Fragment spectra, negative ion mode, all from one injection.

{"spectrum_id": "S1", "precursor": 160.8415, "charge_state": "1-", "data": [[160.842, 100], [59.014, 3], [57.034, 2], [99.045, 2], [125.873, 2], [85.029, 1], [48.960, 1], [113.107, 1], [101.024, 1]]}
Reads as inorganic or metal-containing ion. A better scan would help confirm this. (p = 0.78). It comes off at 9.8 min. CE 35.

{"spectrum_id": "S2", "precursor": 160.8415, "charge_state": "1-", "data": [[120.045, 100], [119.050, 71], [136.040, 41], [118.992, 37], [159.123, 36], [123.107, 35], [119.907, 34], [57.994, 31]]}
Reads as inorganic or metal-containing ion. A better scan would help confirm this. (p = 0.78). It comes off at 9.8 min. CE 35.

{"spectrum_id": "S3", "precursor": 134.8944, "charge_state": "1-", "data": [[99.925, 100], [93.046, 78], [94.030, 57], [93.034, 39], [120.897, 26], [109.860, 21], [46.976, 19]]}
Unknown. It comes off at 9.8 min. CE 35.

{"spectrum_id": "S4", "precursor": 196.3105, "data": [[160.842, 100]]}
Reads as inorganic or metal-containing ion. (p = 0.80). It comes off at 9.9 min. CE 35.

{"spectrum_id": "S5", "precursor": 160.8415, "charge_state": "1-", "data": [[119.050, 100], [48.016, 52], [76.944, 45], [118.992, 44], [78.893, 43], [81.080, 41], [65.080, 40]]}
Reads as inorganic or metal-containing ion. A better scan would help confirm this. (p = 0.78). It comes off at 9.9 min. CE 35.

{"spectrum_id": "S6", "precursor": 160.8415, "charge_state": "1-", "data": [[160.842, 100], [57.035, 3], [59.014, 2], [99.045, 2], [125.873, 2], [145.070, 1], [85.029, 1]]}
Reads as inorganic or metal-containing ion. A better scan would help confirm this. (p = 0.78). It comes off at 9.9 min. CE 35.

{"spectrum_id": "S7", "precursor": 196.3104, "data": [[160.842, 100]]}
Reads as inorganic or metal-containing ion. (p = 0.80). It comes off at 9.9 min. CE 35.

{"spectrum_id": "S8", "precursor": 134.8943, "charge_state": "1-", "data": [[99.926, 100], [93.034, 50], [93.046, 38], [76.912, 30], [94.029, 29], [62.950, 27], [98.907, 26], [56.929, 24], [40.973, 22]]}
No annotation. It comes off at 9.9 min. CE 35.

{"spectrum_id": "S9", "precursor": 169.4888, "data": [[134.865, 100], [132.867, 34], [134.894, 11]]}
Reads as inorganic or metal-containing ion. (p = 0.80). It comes off at 9.9 min. CE 35.

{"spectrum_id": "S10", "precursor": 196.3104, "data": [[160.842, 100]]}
Reads as inorganic or metal-containing ion. (p = 0.80). It comes off at 9.9 min. CE 35.

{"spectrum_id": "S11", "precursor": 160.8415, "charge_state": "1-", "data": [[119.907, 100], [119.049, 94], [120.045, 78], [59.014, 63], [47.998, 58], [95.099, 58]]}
Reads as inorganic or metal-containing ion. A better scan would help confirm this. (p = 0.78). It comes off at 9.9 min. CE 35.

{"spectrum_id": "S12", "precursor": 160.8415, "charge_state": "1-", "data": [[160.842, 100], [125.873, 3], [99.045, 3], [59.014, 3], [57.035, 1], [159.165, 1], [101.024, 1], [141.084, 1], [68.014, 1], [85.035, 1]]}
Reads as inorganic or metal-containing ion. A better scan would help confirm this. (p = 0.78). It comes off at 9.9 min. CE 35.

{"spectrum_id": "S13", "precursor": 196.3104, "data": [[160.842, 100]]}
Reads as inorganic or metal-containing ion. (p = 0.80). It comes off at 9.9 min. CE 35.

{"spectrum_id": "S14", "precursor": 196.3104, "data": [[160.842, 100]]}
Reads as inorganic or metal-containing ion. (p = 0.80). It comes off at 9.9 min. CE 35.

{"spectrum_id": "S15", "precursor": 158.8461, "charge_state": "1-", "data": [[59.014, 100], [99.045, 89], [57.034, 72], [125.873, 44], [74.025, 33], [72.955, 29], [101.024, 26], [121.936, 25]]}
Unassigned. The spectrum may be mixed. It comes off at 9.9 min. CE 35.

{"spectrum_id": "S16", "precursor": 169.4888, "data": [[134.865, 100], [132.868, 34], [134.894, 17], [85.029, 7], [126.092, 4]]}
Reads as inorganic or metal-containing ion. (p = 0.80). It comes off at 9.9 min. CE 35.

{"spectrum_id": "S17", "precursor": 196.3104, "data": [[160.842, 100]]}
Reads as inorganic or metal-containing ion. (p = 0.80). It comes off at 9.9 min. CE 35.

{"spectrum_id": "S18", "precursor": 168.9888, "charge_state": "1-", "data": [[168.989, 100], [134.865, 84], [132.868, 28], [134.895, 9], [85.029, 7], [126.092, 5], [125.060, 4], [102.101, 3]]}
Reads as inorganic or metal-containing ion. (p = 0.80). It comes off at 9.9 min. CE 35.

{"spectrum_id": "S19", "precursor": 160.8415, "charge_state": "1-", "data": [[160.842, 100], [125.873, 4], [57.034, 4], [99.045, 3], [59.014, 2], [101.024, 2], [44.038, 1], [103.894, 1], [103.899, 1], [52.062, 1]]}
Reads as inorganic or metal-containing ion. A better scan would help confirm this. (p = 0.78). It comes off at 9.9 min. CE 35.

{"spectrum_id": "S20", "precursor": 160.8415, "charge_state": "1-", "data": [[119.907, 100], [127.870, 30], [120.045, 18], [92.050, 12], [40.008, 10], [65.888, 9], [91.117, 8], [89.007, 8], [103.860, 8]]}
Reads as inorganic or metal-containing ion. (p = 0.80). It comes off at 9.9 min. CE 35.

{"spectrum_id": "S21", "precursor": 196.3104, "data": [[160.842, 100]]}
Reads as inorganic or metal-containing ion. (p = 0.80). It comes off at 10.0 min. CE 35.

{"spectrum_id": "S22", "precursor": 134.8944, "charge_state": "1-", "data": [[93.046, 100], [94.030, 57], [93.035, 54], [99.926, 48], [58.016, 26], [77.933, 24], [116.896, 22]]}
Not annotated. It comes off at 10.0 min. CE 35.

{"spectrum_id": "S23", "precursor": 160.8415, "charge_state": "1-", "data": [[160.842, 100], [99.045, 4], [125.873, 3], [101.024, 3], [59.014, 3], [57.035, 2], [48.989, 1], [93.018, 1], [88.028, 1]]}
Reads as inorganic or metal-containing ion. A better scan would help confirm this. (p = 0.78). It comes off at 10.0 min. CE 35.

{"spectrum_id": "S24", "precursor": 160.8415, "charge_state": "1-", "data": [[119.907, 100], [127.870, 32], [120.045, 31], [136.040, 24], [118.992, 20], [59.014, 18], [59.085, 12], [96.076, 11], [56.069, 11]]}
Reads as inorganic or metal-containing ion. A better scan would help confirm this. (p = 0.78). It comes off at 10.0 min. CE 35.

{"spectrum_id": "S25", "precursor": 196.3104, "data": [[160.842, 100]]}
Reads as inorganic or metal-containing ion. (p = 0.80). It comes off at 10.0 min. CE 35.

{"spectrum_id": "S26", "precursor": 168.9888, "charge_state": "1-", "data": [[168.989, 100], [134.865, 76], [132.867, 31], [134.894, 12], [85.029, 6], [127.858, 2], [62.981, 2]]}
Reads as inorganic or metal-containing ion. (p = 0.80). It comes off at 10.0 min. CE 35.

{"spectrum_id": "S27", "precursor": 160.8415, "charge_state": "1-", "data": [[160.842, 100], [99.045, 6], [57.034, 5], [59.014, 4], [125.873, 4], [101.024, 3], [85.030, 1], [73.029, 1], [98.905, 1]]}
Reads as inorganic or metal-containing ion. A better scan would help confirm this. (p = 0.78). It comes off at 10.0 min. CE 35.

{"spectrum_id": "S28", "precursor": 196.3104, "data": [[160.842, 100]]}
Reads as inorganic or metal-containing ion. (p = 0.80). It comes off at 10.0 min. CE 35.

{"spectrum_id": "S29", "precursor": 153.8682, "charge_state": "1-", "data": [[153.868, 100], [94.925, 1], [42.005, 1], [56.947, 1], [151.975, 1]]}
Reads as inorganic or metal-containing ion. (p = 0.65). It comes off at 10.0 min. CE 35.

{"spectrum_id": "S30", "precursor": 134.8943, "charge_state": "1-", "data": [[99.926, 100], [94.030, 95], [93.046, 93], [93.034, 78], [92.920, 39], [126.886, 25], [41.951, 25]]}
No annotation. It comes off at 10.0 min. CE 35.

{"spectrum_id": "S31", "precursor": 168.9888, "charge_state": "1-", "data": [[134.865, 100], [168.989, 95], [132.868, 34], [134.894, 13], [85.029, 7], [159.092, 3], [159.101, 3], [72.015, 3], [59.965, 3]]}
Reads as inorganic or metal-containing ion. (p = 0.80). It comes off at 10.0 min. CE 35.

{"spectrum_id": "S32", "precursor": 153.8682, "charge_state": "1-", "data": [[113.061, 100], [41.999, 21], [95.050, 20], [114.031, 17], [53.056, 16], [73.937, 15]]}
Unknown. It comes off at 10.0 min. CE 35.

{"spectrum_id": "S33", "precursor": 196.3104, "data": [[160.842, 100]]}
Reads as inorganic or metal-containing ion. (p = 0.80). It comes off at 10.0 min. CE 35.

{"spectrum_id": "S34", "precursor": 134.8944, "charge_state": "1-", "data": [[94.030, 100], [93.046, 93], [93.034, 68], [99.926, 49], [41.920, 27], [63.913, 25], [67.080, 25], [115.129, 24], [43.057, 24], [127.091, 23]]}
Unassigned. It comes off at 10.0 min. CE 35.

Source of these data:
Mass spectrometer: Thermo Orbitrap Exploris 480
Run type: pooled QC
This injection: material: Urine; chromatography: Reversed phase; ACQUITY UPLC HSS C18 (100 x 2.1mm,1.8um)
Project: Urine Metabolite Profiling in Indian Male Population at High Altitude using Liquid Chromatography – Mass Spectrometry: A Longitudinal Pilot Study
